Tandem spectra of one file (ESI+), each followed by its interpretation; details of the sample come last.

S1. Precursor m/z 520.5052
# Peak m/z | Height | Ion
184.0717 | 2 | 
236.2374 | 15 | C16H30N+
250.2558 | 3 | 
252.2659 | 4 | 
264.2684 | 48 | C18H34N+
282.2794 | 6 | C18H36NO+
490.4973 | 5 | C33H64NO+
502.5011 | 7 | C34H64NO+
503.3068 | 4 | 
520.5110 | 100 | C34H66NO2+ precursor
Annotation: A weak lead: Cer 34:1;O2, C34H67NO3, [M+H-H2O]+. (p = 0.52). Eluted at 6.8 min.

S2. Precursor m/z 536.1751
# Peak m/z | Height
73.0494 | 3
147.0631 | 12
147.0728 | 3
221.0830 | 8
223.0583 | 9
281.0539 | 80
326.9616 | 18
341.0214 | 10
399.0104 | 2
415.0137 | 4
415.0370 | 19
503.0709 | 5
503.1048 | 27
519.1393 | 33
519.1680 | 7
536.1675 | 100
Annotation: Reads as siloxane background ion. (p = 0.95). Eluted at 6.8 min.

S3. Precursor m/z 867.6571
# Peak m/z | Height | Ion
184.0723 | 21 | C9H12O4+•
461.3364 | 3 | 
627.5336 | 73 | 
682.5774 | 6 | 
764.4570 | 5 | 
768.5558 | 91 | C43H79NO8P+
784.5720 | 4 | 
784.5946 | 8 | 
807.4965 | 20 | 
808.5667 | 7 | 
809.6038 | 100 | C47H86O8P+
809.6485 | 31 | 
810.5988 | 3 | 
867.6591 | 87 | C49H92N2O8P+ precursor
Annotation: Tentative composition C49H92N2O8P+. Eluted at 7.0 min.

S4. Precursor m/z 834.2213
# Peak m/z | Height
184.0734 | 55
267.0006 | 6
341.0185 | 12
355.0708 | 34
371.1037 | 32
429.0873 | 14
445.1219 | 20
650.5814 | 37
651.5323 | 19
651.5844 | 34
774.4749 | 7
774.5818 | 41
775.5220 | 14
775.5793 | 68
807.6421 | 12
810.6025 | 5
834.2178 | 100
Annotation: Reads as siloxane background ion. A better scan would help confirm this. (p = 0.93). Eluted at 7.2 min.

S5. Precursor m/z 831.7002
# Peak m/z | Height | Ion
184.0732 | 22 | C5H15NO4P+
773.6505 | 24 | C44H90N2O6P+
831.6921 | 100 | C47H96N2O7P+ precursor
Annotation: Likely the lipid SM 42:1;O3 (C47H95N2O7P, [M+H]+). A better scan would help confirm this. (p = 0.76). Eluted at 7.5 min.

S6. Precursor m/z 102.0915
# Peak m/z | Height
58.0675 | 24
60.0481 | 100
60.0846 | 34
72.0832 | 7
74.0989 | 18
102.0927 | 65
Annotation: Tentative composition C5H12NO+. Eluted at 7.5 min.

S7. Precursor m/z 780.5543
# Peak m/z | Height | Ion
307.3011 | 4 | 
389.3064 | 100 | C25H41O3+
392.2935 | 45 | 
512.3162 | 7 | C27H47NO6P+
597.4884 | 4 | 
639.5732 | 37 | C43H75O3+
721.4864 | 5 | 
762.5795 | 3 | 
Annotation: Ion C44H79NO8P+, likely [M+H]+ of C44H78NO8P; structure open. (p = 0.79). Eluted at 7.6 min.

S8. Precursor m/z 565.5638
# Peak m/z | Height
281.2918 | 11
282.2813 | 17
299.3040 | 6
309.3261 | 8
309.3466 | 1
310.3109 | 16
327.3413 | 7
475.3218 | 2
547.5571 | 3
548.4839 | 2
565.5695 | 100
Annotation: Tentative composition C36H73N2O2+. This spectrum alone may not be enough to confirm it. Eluted at 7.7 min.

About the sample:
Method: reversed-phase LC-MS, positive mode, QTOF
Run type: pooled QC
Data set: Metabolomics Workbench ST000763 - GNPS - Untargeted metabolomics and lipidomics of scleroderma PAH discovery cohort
